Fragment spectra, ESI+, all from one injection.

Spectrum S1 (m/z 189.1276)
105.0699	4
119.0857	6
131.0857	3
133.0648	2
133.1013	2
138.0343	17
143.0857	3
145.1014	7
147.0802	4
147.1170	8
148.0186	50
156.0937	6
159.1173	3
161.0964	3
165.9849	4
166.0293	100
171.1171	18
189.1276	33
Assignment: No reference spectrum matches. No confident formula. Fragments with one fitting formula: 171.1171 C13H15+, 147.1170 C11H15+, 145.1014 C11H13+, 119.0857 C9H11+. Retention 7.8 min.

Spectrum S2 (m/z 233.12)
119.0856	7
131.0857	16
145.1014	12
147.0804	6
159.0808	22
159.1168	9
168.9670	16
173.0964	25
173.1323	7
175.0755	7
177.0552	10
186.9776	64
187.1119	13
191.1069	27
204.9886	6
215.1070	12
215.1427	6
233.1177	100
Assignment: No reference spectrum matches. No confident formula. Retention 7.8 min.

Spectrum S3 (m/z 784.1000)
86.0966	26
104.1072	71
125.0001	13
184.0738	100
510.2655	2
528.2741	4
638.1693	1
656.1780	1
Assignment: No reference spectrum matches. No confident formula. Fragments with one fitting formula: 104.1072 C5H14NO+, 86.0966 C5H12N+. Often a marker: 104.1072 (choline); isomers are possible. Retention 9.5 min.

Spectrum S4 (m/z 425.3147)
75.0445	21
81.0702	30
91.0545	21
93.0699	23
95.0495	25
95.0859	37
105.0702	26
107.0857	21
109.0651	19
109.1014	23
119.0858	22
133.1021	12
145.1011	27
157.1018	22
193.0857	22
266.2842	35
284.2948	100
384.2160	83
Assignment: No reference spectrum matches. No confident formula. Fragments with one fitting formula: 157.1018 C12H13+, 145.1011 C11H13+, 109.1014 C8H13+, 105.0702 C8H9+, 95.0859 C7H11+, 95.0495 C6H7O+, 93.0699 C7H9+, 81.0702 C6H9+. Retention 9.2 min.

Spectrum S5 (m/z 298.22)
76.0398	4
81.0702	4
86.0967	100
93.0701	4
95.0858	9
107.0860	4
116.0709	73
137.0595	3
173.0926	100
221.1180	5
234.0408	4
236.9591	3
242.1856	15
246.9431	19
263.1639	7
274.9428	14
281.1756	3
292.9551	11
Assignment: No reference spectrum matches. No confident formula. Fragments with one fitting formula: 95.0858 C7H11+, 86.0967 C5H12N+. Often a marker: 86.0967 (leucine or isoleucine immonium); isomers are possible. Retention 8.1 min.

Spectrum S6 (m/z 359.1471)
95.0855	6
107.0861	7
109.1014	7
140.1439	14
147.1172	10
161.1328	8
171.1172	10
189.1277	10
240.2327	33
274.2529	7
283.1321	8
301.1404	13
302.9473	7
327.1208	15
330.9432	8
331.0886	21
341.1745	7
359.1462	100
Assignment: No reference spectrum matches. No confident formula. Fragments with one fitting formula: 171.1172 C13H15+, 161.1328 C12H17+, 147.1172 C11H15+, 140.1439 C9H18N+, 109.1014 C8H13+, 107.0861 C8H11+, 95.0855 C7H11+. Retention 8.2 min.

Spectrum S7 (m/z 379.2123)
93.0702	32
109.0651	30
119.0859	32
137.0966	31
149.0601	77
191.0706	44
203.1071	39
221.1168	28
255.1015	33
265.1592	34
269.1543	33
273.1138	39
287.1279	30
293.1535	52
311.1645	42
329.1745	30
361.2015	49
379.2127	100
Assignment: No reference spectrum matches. No confident formula. Fragments with one fitting formula: 137.0966 C9H13O+, 119.0859 C9H11+, 109.0651 C7H9O+, 93.0702 C7H9+. Retention 8.7 min.

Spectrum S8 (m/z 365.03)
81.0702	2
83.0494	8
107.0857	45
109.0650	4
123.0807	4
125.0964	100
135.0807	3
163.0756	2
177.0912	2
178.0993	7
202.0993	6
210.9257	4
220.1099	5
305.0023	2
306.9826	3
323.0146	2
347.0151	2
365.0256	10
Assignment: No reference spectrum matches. No confident formula. Fragments with one fitting formula: 125.0964 C8H13O+, 107.0857 C8H11+, 83.0494 C5H7O+. Retention 8.6 min.

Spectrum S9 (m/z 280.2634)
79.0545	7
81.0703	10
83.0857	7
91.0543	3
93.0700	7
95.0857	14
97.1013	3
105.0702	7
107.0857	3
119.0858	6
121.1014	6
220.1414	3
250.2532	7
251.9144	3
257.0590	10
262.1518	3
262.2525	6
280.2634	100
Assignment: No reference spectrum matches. No confident formula. Fragments with one fitting formula: 121.1014 C9H13+, 107.0857 C8H11+, 97.1013 C7H13+, 95.0857 C7H11+, 93.0700 C7H9+, 83.0857 C6H11+, 81.0703 C6H9+, 79.0545 C6H7+. Retention 9.7 min.

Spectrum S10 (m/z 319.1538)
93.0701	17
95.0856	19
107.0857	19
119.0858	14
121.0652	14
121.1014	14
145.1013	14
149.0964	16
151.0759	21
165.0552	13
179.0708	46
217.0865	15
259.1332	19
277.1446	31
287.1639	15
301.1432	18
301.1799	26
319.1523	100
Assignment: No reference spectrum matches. No confident formula. Fragments with one fitting formula: 149.0964 C10H13O+, 145.1013 C11H13+, 121.1014 C9H13+, 121.0652 C8H9O+, 119.0858 C9H11+, 107.0857 C8H11+, 95.0856 C7H11+, 93.0701 C7H9+. Retention 8.5 min.

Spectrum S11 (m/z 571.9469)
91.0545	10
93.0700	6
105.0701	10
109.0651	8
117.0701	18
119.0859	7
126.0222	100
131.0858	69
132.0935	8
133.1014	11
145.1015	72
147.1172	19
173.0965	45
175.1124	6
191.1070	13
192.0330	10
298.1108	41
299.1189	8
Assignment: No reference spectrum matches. No confident formula. Fragments with one fitting formula: 147.1172 C11H15+, 145.1015 C11H13+, 133.1014 C10H13+, 131.0858 C10H11+, 117.0701 C9H9+, 109.0651 C7H9O+, 105.0701 C8H9+, 91.0545 C7H7+. Retention 7.5 min.

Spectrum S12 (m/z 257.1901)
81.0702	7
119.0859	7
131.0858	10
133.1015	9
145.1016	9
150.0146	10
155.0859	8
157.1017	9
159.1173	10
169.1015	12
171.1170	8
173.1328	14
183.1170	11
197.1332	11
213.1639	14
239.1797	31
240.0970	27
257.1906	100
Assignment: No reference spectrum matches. No confident formula. Fragments with one fitting formula: 173.1328 C13H17+, 169.1015 C13H13+, 159.1173 C12H15+, 157.1017 C12H13+, 155.0859 C12H11+, 145.1016 C11H13+, 133.1015 C10H13+, 131.0858 C10H11+. Retention 9.7 min.

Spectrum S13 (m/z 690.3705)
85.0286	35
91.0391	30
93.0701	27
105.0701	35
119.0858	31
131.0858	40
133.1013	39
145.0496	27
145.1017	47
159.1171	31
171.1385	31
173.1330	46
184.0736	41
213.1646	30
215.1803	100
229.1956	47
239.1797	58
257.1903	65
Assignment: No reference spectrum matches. No confident formula. Fragments with one fitting formula: 173.1330 C13H17+, 171.1385 C10H19O2+, 145.1017 C11H13+, 133.1013 C10H13+, 131.0858 C10H11+, 119.0858 C9H11+, 105.0701 C8H9+, 85.0286 C4H5O2+. Retention 9.3 min.

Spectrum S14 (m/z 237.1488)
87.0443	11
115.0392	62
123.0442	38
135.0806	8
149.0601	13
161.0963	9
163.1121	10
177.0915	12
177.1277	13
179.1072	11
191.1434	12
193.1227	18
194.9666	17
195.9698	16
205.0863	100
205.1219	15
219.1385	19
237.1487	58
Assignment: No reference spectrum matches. No confident formula. Fragments with one fitting formula: 163.1121 C11H15O+, 123.0442 C7H7O2+, 115.0392 C5H7O3+, 87.0443 C4H7O2+. Retention 9.2 min.

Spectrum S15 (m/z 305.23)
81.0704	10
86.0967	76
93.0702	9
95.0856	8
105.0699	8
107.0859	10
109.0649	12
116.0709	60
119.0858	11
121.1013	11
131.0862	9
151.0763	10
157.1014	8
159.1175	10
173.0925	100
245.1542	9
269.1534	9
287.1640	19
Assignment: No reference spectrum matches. No confident formula. Fragments with one fitting formula: 159.1175 C12H15+, 131.0862 C10H11+, 121.1013 C9H13+, 119.0858 C9H11+, 107.0859 C8H11+, 93.0702 C7H9+, 86.0967 C5H12N+, 81.0704 C6H9+. Often a marker: 86.0967 (leucine or isoleucine immonium); isomers are possible. Retention 8.3 min.

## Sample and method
Organism listed for the study: Pseudonitzschia
Mass spectrometer: Q-Exactive
Study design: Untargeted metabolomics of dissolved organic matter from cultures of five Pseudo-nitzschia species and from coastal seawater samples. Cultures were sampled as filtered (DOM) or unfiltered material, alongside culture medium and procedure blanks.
Run details: material: coastal seawater dissolved organic matter; setting: coastal seawater site; extract: unfiltered
Dataset: Pseudonitzschia Metabolomes
Tags: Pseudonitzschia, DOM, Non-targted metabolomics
